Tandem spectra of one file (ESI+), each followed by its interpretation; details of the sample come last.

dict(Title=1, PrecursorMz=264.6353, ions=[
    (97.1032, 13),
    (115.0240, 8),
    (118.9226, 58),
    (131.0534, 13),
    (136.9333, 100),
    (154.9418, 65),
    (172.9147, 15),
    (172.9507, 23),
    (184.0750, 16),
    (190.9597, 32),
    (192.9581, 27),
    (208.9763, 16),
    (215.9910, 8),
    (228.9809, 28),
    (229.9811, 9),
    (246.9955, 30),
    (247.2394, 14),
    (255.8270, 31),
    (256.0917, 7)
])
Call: Likely inorganic or metal-containing ion. (p = 0.80). Eluted at 8.2 min.

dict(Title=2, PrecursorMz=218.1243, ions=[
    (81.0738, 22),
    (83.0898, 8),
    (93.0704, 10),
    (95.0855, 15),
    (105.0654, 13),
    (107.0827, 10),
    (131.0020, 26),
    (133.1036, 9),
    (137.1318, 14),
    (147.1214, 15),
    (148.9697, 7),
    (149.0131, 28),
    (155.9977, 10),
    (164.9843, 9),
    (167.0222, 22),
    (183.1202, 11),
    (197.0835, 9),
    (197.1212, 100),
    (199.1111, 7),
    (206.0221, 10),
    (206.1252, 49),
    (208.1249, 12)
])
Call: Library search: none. No confident formula. Low-mass fragments fit 95.0855 C7H11+. Eluted at 9.6 min.

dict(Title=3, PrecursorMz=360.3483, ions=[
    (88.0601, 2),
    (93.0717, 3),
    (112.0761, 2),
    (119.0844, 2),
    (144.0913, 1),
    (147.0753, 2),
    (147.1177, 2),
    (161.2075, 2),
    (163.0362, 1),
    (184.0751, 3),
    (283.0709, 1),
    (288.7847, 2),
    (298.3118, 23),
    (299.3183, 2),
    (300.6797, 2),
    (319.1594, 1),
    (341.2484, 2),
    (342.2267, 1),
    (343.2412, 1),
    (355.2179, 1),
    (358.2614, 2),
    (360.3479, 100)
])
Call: Ion formula probably C21H46NO3+. (p = 0.52). Eluted at 7.8 min.
Peaks: 360.3479 C21H46NO3+ precursor; 298.3118 C19H40NO+ (loss of C2H6O2); 147.1177 C11H15+; 112.0761 C6H10NO+

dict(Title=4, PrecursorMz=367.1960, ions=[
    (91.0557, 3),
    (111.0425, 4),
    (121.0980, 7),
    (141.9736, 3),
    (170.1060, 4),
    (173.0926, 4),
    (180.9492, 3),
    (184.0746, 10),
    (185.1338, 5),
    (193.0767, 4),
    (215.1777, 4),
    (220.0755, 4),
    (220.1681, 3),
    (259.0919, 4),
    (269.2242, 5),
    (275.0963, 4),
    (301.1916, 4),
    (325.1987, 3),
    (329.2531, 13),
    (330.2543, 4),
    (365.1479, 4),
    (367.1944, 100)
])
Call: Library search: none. No confident formula. Low-mass fragments fit 173.0926 C7H13N2O3+, 121.0980 C4H13N2O2+. Eluted at 10.1 min.

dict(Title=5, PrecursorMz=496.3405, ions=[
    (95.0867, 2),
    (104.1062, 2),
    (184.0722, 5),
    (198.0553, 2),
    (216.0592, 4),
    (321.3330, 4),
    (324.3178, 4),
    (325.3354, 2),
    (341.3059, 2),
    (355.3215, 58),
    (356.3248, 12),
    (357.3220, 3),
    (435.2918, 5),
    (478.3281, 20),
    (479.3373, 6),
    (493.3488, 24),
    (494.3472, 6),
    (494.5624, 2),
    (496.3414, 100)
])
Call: The ion is C24H51NO7P+. This scan alone may not settle the call. (p = 0.96). Eluted at 9.3 min.
Peaks: 496.3414 C24H51NO7P+ precursor; 355.3215 C22H43O3+ (loss of C2H8NO4P)

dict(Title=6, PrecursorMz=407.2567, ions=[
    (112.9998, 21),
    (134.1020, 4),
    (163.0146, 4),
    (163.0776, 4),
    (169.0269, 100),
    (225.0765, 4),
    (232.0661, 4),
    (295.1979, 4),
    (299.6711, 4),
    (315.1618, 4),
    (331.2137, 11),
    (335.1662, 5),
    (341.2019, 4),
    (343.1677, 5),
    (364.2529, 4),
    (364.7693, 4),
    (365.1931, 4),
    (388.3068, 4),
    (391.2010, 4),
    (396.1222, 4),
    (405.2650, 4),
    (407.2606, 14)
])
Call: Ion C20H40O6P+, likely [M+H]+ of C20H39O6P; structure open. This scan alone may not settle the call. (p = 0.74). Eluted at 9.2 min.
Peaks: 407.2606 C20H40O6P+ precursor; 169.0269 C4H10O5P+; 112.9998 CH6O4P+
Possible structures (probability): CCCCCCCCCCCCCCCC(=O)OCC1COP(=O)(OC)O1 as [M+H]+ (in silico) 0.11; CCCCCCCCCCCCCCCC(=O)OCC(O)COP(=O)(O)OC as [M+H-H2O]+ 0.06; other 0.83

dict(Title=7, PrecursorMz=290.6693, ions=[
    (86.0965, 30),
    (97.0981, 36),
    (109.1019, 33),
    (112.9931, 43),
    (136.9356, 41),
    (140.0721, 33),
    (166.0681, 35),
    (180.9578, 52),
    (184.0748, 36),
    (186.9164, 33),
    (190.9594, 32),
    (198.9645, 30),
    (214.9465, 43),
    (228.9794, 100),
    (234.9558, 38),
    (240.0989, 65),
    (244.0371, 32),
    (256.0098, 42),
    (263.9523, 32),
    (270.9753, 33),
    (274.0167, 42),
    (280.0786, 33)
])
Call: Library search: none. No confident formula. Low-mass fragments fit 86.0965 C5H12N+. Eluted at 9.0 min.

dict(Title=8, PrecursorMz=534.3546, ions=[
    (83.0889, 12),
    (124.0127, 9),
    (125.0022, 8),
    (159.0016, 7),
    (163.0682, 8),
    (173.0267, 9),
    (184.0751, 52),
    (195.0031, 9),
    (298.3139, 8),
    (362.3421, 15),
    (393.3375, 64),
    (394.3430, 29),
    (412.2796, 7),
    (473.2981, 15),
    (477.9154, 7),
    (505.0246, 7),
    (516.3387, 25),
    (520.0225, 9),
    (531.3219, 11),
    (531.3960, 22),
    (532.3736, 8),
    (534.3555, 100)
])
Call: Ion formula probably C27H53NO7P+. Eluted at 9.3 min.

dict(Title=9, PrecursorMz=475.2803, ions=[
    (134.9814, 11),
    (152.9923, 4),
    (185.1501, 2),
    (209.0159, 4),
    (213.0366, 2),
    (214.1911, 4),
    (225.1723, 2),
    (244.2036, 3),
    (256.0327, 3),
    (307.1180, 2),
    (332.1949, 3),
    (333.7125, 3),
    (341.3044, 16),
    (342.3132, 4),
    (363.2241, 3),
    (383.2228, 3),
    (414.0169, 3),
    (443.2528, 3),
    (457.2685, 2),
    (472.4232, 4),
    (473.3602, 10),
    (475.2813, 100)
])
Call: Ion formula probably C22H45NaO7P+. Eluted at 10.5 min.

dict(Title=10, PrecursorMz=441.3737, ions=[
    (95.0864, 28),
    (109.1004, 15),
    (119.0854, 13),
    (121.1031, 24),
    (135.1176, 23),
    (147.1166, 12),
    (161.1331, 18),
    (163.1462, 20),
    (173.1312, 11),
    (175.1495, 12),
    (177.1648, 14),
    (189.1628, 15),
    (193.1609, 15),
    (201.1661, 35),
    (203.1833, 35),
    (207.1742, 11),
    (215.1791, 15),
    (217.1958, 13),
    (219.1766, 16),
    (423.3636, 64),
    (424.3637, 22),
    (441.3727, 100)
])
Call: The ion is C30H49O2+. This scan alone may not settle the call. Eluted at 9.1 min.

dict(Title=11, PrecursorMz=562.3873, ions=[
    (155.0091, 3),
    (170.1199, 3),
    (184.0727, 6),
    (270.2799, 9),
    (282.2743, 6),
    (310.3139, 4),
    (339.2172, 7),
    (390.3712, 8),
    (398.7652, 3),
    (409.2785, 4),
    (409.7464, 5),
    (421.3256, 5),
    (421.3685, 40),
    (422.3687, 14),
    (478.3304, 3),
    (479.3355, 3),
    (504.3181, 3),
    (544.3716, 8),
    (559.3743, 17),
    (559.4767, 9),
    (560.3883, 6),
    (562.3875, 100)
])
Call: Ion formula probably C29H57NO7P+. Eluted at 10.1 min.

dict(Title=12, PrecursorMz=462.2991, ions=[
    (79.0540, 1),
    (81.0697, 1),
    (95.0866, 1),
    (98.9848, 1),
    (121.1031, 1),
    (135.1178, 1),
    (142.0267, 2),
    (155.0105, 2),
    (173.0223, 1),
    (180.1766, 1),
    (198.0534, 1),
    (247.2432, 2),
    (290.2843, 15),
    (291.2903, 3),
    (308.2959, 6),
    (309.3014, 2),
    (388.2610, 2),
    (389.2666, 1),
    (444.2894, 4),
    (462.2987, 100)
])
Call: Probably LPE O-18:3, C23H44NO6P, as [M+H]+. (p = 0.87). Eluted at 8.1 min.
Peaks: 462.2987 C23H45NO6P+ precursor; 444.2894 C23H43NO5P+ (loss of H2O); 308.2959 C20H38NO+ (loss of C3H7O5P); 290.2843 C20H36N+ (loss of C3H9O6P); 247.2432 C18H31+; 198.0534 C5H13NO5P+; 173.0223 C3H10O6P+; 155.0105 C3H8O5P+; 142.0267 C2H9NO4P+; 135.1178 C10H15+; 95.0866 C7H11+; 81.0697 C6H9+; 79.0540 C6H7+

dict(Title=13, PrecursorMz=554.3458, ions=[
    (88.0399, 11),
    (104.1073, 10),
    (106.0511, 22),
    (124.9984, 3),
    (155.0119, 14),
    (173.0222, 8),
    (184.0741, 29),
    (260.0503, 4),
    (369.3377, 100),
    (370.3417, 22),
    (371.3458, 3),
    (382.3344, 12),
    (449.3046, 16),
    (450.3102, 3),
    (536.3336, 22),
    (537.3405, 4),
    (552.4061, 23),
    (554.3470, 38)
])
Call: Tentatively the lipid LPS 20:0 (C26H52NO9P, [M+H]+). (p = 0.52). Eluted at 9.9 min.
Peaks: 554.3470 C26H53NO9P+ precursor; 449.3046 C23H46O6P+ (loss of C3H7NO3); 382.3344 C23H44NO3+ (loss of C3H9O6P); 369.3377 C23H45O3+ (loss of C3H8NO6P); 184.0741 C5H15NO4P+; 173.0222 C3H10O6P+; 155.0119 C3H8O5P+; 106.0511 C3H8NO3+; 104.1073 C5H14NO+; 88.0399 C3H6NO2+

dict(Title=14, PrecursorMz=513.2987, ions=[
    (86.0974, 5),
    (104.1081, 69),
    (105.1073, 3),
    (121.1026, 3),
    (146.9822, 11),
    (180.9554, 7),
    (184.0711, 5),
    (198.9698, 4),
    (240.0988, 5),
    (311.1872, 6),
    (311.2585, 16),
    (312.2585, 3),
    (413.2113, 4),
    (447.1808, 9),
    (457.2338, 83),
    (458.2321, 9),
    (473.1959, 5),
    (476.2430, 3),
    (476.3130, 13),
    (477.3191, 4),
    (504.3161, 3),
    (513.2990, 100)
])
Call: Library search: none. No confident formula. Low-mass fragments fit 104.1081 C5H14NO+, 86.0974 C5H12N+. Possible markers: 104.1081 (choline). Eluted at 7.7 min.

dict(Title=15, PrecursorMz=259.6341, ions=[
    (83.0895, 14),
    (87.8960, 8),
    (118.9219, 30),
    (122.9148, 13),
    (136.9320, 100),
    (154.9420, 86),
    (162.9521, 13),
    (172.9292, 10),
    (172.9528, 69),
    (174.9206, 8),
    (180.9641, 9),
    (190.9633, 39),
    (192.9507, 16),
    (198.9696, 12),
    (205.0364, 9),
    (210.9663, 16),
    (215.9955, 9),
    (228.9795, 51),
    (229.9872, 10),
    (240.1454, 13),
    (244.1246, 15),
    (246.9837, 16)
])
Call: Likely inorganic or metal-containing ion. (p = 0.80). Eluted at 8.4 min.

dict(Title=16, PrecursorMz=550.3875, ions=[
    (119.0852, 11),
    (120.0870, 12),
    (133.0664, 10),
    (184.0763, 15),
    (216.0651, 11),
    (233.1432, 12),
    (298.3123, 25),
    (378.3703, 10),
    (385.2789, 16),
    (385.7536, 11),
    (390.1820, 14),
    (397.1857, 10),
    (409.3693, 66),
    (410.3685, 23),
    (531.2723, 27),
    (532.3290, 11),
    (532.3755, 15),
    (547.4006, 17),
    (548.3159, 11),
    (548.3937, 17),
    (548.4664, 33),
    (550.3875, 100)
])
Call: The ion is C28H57NO7P+. Eluted at 10.3 min.

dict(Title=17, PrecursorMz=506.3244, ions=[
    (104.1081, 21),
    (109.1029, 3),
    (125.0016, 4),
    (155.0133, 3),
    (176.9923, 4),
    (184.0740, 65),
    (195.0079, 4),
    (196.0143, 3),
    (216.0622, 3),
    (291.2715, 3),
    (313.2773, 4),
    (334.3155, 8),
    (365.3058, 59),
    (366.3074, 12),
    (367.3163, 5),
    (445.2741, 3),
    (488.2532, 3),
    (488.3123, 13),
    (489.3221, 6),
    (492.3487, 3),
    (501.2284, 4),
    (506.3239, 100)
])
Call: The ion is C25H49NO7P+. Likely class: Glycerophospholipids. This scan alone may not settle the call. (p = 0.98). Eluted at 8.6 min.
Peaks: 506.3239 C25H49NO7P+ precursor; 445.2741 C23H42O6P+ (loss of C2H7NO); 365.3058 C23H41O3+ (loss of C2H8NO4P); 184.0740 C5H15NO4P+; 104.1081 C5H14NO+

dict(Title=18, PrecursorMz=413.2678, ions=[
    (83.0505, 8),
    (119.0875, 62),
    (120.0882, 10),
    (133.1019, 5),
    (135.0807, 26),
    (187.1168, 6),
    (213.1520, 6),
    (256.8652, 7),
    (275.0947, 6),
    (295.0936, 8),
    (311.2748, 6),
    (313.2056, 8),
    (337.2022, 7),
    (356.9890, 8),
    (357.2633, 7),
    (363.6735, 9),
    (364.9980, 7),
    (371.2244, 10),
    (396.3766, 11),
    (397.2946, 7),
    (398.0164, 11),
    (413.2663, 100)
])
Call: Ion formula probably C24H38NaO4+. Another ion of the same compound would help confirm this. Eluted at 7.1 min.

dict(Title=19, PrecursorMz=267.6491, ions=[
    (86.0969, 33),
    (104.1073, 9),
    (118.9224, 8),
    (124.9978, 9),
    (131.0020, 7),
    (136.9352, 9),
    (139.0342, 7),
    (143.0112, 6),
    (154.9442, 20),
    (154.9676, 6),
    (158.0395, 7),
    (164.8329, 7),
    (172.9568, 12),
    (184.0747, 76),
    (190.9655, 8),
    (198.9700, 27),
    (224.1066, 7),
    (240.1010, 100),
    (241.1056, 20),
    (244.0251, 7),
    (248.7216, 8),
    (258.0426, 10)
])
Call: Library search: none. No confident formula. Eluted at 8.1 min.

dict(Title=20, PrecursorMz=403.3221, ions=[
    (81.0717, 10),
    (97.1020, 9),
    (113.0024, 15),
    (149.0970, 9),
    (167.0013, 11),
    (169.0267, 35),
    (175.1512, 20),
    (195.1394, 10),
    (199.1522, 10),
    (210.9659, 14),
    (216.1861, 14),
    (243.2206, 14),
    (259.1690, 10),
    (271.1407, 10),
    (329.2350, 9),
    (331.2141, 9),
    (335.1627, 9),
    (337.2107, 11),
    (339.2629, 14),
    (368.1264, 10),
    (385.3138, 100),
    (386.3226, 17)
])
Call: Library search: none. No confident formula. Precursor loses H2O to 385.3138. Low-mass fragments fit 149.0970 C10H13O+, 97.1020 C7H13+. Eluted at 9.2 min.

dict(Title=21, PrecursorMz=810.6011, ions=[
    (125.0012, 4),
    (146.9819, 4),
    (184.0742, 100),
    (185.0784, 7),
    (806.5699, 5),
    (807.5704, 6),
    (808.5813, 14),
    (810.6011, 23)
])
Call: Probably PC 38:4, C46H84NO8P, as [M+H]+. This scan alone may not settle the call. (p = 0.71). Eluted at 10.3 min.
Peaks: 810.6011 C46H85NO8P+ precursor; 184.0742 C5H15NO4P+; 125.0012 C2H6O4P+

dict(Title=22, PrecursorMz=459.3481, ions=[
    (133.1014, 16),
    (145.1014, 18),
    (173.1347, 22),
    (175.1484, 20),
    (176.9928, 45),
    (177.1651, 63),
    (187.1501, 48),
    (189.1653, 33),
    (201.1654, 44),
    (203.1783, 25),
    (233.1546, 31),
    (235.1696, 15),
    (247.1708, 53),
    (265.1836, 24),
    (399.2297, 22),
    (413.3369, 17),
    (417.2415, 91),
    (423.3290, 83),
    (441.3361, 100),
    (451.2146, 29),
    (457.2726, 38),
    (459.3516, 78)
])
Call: Ion formula probably C29H47O4+. Eluted at 8.4 min.

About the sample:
Organism: Mus musculus
MS platform: maXis
Study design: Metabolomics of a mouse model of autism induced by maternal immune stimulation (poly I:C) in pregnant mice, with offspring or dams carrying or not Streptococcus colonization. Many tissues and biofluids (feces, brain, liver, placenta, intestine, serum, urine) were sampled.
Treatment: poly I:C, no Streptococcus
Material: colon
Data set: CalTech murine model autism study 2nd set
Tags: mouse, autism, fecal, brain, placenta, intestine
